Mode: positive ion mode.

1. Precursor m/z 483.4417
{57.0708,33 [C4H9+]  59.0615,14  71.0863,36 [C5H11+]  85.1021,23 [C6H13+]  88.1128,100  101.0605,17 [C5H9O2+]  111.0446,19 [C6H7O2+]  116.1444,11  129.0556,12 [C6H9O3+]  147.0662,11 [C6H11O4+]}
Call: Likely formula C30H58O4 ([M+H]+, ion C30H59O4+). Class: Fatty Acyls. A better scan would help confirm this. Estimated probability 0.85. Retention time: 2.5 min.

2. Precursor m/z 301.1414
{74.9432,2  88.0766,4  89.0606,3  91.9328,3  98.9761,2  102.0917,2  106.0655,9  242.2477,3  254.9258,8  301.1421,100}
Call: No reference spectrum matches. No formula scored well. Fragments with one fitting formula: 106.0655 C7H8N+, 89.0606 C4H9O2+, 88.0766 C4H10NO+. Often a marker: 89.0606 (polyethylene glycol unit); isomers are possible. Retention time: 2.5 min.

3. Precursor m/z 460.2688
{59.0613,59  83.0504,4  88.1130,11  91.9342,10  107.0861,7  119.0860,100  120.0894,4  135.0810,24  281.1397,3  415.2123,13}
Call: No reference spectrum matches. No formula scored well. Neutral losses: C2H7N to 415.2123. Fragments with one fitting formula: 119.0860 C9H11+, 107.0861 C8H11+, 88.1130 C5H14N+, 59.0613 C2H7N2+. Retention time: 2.5 min.

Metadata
Species: Homo sapiens
Instrument: Q-Exactive
Preparation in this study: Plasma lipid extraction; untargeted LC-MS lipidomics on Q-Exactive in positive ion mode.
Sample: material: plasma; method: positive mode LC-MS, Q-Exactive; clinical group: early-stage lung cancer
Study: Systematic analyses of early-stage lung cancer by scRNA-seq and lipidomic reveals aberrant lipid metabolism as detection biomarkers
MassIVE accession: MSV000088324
